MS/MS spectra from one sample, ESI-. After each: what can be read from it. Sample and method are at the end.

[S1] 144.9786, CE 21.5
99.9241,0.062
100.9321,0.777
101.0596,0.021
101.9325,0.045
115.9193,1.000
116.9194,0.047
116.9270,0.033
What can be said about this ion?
Likely inorganic or metal-containing ion. Estimated probability 0.80. The spectrum may be mixed. tR 240 s.

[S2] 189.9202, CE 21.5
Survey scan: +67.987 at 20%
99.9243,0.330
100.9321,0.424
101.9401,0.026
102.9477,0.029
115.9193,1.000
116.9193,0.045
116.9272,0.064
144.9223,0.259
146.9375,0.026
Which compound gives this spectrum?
Likely inorganic or metal-containing ion. Estimated probability 0.80. tR 241 s.

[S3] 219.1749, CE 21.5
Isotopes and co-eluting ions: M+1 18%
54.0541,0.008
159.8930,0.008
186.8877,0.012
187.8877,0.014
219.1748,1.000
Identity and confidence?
Best ion formula, uncertain: C15H23O-. A better scan would help confirm this. tR 242 s.

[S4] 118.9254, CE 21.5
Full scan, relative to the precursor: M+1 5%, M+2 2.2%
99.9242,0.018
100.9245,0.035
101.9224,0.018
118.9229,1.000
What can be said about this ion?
Likely inorganic or metal-containing ion. Estimated probability 0.80. tR 242 s.

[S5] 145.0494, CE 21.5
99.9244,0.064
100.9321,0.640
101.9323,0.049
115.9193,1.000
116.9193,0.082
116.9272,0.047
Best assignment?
Likely inorganic or metal-containing ion. Estimated probability 0.80. The spectrum may be mixed. tR 242 s.

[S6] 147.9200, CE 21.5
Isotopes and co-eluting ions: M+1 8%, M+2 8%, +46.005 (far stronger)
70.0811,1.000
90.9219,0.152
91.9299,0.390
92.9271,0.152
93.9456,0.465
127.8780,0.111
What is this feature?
Likely inorganic or metal-containing ion. A better scan would help confirm this. Estimated probability 0.78. tR 242 s.

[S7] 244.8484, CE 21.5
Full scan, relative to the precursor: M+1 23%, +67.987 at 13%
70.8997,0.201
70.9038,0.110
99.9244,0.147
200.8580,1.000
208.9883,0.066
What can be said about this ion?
Likely inorganic or metal-containing ion. A better scan would help confirm this. Estimated probability 0.78. tR 242 s.

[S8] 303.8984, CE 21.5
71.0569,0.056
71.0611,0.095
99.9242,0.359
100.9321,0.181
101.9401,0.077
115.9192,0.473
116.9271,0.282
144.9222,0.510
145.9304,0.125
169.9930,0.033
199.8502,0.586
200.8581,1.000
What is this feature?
Likely inorganic or metal-containing ion. Estimated probability 0.80. tR 243 s.

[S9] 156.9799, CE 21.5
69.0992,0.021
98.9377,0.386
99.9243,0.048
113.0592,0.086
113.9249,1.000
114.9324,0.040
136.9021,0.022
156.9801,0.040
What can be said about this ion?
Likely inorganic or metal-containing ion. Estimated probability 0.80. tR 243 s.

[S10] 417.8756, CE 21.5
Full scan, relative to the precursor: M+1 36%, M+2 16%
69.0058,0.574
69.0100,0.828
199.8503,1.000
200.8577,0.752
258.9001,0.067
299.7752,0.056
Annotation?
Likely inorganic or metal-containing ion. A better scan would help confirm this. Estimated probability 0.78. tR 243 s.

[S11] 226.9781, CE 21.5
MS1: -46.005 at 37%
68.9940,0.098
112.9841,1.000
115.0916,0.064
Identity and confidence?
Likely inorganic or metal-containing ion. A better scan would help confirm this. Estimated probability 0.78. tR 243 s.

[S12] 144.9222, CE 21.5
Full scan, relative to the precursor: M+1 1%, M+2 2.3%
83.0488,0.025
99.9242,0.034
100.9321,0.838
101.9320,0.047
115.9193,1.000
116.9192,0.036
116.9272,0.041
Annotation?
Likely inorganic or metal-containing ion. Estimated probability 0.80. tR 244 s.

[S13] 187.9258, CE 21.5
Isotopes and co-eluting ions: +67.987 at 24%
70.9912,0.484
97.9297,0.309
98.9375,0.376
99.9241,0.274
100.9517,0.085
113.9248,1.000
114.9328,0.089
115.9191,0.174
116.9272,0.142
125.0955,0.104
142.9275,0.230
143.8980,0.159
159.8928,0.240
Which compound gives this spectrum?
Likely inorganic or metal-containing ion. Estimated probability 0.80. tR 244 s.

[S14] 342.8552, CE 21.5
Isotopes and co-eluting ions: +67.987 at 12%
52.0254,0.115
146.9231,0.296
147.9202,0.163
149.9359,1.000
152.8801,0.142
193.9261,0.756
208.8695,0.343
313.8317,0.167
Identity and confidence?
Likely inorganic or metal-containing ion. Estimated probability 0.80. tR 244 s.

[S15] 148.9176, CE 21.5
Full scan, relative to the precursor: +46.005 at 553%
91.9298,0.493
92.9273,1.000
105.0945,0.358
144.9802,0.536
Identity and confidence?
Likely inorganic or metal-containing ion. Estimated probability 0.65. tR 245 s.

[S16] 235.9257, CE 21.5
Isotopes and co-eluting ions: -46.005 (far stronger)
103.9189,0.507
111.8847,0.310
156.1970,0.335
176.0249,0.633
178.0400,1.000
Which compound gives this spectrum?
Likely inorganic or metal-containing ion. A better scan would help confirm this. Estimated probability 0.78. tR 245 s.

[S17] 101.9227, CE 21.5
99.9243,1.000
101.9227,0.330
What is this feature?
Likely inorganic or metal-containing ion. A better scan would help confirm this. Estimated probability 0.78. The spectrum may be mixed. tR 246 s.

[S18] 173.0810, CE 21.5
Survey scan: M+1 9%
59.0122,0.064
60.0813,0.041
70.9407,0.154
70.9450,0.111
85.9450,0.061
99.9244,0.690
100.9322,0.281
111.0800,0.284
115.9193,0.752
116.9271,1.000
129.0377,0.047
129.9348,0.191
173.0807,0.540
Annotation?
Likely inorganic or metal-containing ion. Estimated probability 0.80. tR 246 s.

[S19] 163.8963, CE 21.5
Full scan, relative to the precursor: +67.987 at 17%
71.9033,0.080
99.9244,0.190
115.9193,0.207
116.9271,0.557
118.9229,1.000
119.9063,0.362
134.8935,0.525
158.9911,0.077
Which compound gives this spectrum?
Likely inorganic or metal-containing ion. Estimated probability 0.80. tR 246 s.

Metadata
Sample origin: Solanum lycopersicum
Acquired on: Thermo Q Exactive Plus Orbitrap
Preparation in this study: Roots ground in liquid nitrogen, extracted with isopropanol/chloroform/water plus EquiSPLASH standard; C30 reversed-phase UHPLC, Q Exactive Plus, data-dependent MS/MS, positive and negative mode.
Sample metadata: material: roots; method: C30 reversed phase, negative mode; extract: isopropanol/chloroform/methanol lipid extraction; strain: Moneymaker; treatment: control (no waterlogging)
Title: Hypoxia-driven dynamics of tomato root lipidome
